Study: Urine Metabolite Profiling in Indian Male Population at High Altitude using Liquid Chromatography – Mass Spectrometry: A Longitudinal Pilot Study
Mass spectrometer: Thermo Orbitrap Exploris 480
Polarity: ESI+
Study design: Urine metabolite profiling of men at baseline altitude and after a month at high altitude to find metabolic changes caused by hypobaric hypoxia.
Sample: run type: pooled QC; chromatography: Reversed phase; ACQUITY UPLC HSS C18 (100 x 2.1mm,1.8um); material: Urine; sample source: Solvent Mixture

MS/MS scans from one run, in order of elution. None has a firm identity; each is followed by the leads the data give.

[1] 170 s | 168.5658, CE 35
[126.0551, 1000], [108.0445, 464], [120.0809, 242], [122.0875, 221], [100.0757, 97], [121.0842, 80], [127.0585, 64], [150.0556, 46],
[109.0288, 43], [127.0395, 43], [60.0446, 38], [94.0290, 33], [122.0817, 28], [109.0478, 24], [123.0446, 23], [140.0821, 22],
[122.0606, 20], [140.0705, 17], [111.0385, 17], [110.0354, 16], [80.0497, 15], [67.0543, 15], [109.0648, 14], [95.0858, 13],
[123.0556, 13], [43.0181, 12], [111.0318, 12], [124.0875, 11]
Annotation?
No formula scored well. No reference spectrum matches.

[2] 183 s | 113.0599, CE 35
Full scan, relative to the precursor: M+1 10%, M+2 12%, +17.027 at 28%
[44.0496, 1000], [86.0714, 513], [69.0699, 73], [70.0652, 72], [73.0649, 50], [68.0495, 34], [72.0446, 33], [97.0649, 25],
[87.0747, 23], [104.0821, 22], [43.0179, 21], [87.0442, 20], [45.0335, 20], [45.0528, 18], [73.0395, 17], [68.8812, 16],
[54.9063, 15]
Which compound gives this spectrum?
Fragments with one fitting formula: 69.0699 C5H9+, 44.0496 C2H6N+. No formula scored well. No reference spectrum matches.

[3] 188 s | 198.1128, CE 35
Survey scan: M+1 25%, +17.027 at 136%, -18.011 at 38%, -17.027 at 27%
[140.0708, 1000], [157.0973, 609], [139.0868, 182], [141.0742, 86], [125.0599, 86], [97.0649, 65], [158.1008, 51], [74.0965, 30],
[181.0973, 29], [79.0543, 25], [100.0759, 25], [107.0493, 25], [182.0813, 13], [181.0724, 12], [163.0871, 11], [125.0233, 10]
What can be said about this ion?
Tentative composition C10H16NO3+.

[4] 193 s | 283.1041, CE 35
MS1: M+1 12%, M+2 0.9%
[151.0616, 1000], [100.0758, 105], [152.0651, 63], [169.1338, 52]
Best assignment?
Losses from the precursor: C5H8O4 to 151.0616. Likely formula C11H14N4O5 ([M+H]+, ion C11H15N4O5+).

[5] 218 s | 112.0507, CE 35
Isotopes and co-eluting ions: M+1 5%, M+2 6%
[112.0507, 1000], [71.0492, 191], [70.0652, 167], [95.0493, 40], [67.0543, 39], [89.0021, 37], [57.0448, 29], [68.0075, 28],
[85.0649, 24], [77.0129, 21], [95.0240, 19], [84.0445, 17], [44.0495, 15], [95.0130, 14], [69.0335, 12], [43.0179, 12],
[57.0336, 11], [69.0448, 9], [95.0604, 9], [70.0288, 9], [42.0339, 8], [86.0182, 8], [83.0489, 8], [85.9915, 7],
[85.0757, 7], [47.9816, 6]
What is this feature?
Losses from the precursor: H2O + NH3 to 77.0129. Tentative composition C4H6N3O+.

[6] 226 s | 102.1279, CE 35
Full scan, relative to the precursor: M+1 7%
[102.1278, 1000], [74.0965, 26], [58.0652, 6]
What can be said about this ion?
Losses from the precursor: C2H4 to 74.0965. Likely formula C6H15N ([M+H]+, ion C6H16N+). Class: Organonitrogen compounds.
Chance of each structure for C6H15N [M+H]+: Triethylamine, CCN(CC)CC: 45%; other: 55%

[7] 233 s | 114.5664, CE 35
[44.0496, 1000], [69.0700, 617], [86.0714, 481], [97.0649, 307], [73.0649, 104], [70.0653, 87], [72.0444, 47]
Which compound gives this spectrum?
No formula scored well. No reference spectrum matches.

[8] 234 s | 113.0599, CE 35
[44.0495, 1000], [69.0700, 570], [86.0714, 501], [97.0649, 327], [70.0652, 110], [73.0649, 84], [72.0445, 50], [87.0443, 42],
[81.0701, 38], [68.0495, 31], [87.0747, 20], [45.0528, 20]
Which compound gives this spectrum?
Losses from the precursor: CO2 to 69.0700. Fragments with one fitting formula: 97.0649 C6H9O+, 73.0649 C4H9O+, 72.0445 C3H6NO+, 69.0700 C5H9+, 44.0495 C2H6N+. No formula scored well. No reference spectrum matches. The spectrum may be mixed.

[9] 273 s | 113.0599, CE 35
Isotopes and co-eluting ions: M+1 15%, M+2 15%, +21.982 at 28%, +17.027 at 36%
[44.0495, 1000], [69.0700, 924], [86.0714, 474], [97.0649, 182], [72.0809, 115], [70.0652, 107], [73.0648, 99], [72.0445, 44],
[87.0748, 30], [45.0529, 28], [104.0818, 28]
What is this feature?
Losses from the precursor: CO2 to 69.0700. Fragments with one fitting formula: 97.0649 C6H9O+, 73.0648 C4H9O+, 69.0700 C5H9+, 44.0495 C2H6N+. No formula scored well. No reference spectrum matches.

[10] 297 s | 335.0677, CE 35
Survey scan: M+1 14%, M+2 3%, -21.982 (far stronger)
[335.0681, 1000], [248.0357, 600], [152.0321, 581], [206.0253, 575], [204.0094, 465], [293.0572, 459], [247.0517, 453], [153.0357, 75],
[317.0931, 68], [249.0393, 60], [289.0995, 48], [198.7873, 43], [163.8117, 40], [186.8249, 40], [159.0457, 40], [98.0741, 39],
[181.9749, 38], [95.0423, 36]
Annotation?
Losses from the precursor: C2H2O to 293.0572, C5H7NO3 to 206.0253. Assigned ions: 293.0572 C11H14N2NaO4S+, 248.0357 C10H11NNaO3S+, 247.0517 C10H12N2NaO2S+, 206.0253 C8H9NNaO2S+, 204.0094 C8H7NNaO2S+, 152.0321 C5H7NNaO3+. Likely Acetaminophen mercapturate, CC(=O)Nc1ccc(O)c(SCC(NC(C)=O)C(=O)O)c1 (C13H16N2O5S, [M+Na]+). Class: Carboxylic acids and derivatives.
Chance of each structure for C13H16N2O5S [M+Na]+: Acetaminophen mercapturate, CC(=O)Nc1ccc(O)c(SCC(NC(C)=O)C(=O)O)c1: 73%; other: 27%

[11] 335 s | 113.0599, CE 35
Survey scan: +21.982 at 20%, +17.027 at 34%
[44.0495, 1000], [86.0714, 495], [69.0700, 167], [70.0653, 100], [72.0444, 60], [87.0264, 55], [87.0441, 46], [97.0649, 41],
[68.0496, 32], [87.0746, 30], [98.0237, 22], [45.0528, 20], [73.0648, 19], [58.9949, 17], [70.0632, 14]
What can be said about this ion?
Losses from the precursor: CO2 to 69.0700. Fragments with one fitting formula: 72.0444 C3H6NO+, 69.0700 C5H9+, 44.0495 C2H6N+. No formula scored well. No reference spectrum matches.

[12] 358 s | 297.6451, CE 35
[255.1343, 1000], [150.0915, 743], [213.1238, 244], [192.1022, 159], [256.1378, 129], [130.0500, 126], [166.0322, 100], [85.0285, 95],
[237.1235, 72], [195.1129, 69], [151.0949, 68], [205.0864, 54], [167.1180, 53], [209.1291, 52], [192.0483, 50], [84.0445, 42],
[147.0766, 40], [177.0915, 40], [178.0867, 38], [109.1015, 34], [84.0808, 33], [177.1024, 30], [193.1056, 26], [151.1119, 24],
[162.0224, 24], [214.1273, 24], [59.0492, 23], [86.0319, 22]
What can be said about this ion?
Fragments with one fitting formula: 85.0285 C4H5O2+. No formula scored well. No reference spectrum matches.

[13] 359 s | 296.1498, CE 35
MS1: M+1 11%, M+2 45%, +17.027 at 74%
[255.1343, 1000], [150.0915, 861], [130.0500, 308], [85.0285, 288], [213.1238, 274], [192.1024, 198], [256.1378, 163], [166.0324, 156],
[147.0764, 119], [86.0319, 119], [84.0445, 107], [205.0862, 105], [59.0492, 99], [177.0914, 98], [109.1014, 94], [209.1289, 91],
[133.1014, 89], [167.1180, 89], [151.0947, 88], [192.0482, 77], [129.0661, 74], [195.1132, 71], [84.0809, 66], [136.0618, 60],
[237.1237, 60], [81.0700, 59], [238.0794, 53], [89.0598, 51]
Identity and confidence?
Losses from the precursor: C3H9NO2 to 205.0862, C6H10O4 to 150.0915. Tentative composition C15H22NO5+. The call may need more than this one scan.

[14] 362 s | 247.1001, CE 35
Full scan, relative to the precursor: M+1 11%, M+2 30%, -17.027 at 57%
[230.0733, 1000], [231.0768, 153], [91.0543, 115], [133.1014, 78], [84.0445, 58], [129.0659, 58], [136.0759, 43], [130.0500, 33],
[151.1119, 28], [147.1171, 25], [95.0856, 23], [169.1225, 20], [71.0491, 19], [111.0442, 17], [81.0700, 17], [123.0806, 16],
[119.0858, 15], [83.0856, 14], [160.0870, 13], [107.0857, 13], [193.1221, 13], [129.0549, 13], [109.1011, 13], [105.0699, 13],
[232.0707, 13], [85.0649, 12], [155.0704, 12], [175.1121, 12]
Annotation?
Losses from the precursor: NH3 to 230.0733. Tentatively Didesmethylchlorpheniramine, NCCC(c1ccc(Cl)cc1)c1ccccn1 (C14H15ClN2, [M+H]+).
Chance of each structure for C14H15ClN2 [M+H]+: Didesmethylchlorpheniramine, NCCC(c1ccc(Cl)cc1)c1ccccn1: 53%; other: 47%

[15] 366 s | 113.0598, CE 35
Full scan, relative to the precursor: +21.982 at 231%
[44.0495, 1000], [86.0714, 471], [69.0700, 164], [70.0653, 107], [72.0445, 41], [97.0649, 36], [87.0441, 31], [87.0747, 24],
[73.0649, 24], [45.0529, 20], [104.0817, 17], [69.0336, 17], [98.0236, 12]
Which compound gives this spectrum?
Losses from the precursor: CO2 to 69.0700. Fragments with one fitting formula: 69.0700 C5H9+, 44.0495 C2H6N+. No formula scored well. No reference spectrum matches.

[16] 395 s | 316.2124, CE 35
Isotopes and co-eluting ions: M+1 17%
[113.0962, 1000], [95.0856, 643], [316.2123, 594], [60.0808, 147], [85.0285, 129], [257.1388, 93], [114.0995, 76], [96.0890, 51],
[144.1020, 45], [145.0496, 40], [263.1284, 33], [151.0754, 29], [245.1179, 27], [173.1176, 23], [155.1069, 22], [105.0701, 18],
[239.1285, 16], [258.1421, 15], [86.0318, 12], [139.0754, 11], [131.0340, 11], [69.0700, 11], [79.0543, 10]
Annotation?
Likely formula C16H29NO5 ([M+H]+, ion C16H30NO5+).

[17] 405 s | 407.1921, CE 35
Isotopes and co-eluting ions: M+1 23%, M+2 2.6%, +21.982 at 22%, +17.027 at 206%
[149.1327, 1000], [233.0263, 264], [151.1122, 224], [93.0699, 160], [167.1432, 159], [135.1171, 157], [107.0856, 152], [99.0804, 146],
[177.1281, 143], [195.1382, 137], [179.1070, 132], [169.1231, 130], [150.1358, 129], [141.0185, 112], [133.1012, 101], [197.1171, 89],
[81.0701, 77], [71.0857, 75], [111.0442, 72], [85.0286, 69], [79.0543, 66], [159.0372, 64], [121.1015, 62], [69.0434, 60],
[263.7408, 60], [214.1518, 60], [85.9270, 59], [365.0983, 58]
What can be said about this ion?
Fragment formulas: 151.1122 C10H15O+, 149.1327 C11H17+, 93.0699 C7H9+. Likely formula C18H30O10 ([M+H]+, ion C18H31O10+).

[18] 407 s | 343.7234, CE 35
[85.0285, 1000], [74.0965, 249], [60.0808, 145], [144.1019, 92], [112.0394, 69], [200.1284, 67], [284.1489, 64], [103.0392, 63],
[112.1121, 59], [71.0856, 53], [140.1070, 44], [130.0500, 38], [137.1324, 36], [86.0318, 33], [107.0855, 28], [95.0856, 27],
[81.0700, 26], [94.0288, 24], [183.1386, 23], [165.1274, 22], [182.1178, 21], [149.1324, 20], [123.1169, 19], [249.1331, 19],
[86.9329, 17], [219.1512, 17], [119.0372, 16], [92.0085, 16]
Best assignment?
Fragments with one fitting formula: 112.1121 C7H14N+, 112.0394 C5H6NO2+, 103.0392 C4H7O3+, 85.0285 C4H5O2+, 74.0965 C4H12N+, 71.0856 C5H11+, 60.0808 C3H10N+. No formula scored well. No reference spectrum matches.

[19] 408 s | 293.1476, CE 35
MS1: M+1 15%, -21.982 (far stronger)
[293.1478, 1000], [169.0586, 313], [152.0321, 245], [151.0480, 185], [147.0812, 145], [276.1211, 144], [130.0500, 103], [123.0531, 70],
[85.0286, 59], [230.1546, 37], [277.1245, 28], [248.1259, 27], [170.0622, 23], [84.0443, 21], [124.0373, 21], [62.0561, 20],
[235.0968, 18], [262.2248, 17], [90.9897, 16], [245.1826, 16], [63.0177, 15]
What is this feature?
Losses from the precursor: NH3 to 276.1211. A weak lead: FA 8:1 amide of glutamine, C13H22N2O4, [M+Na]+.
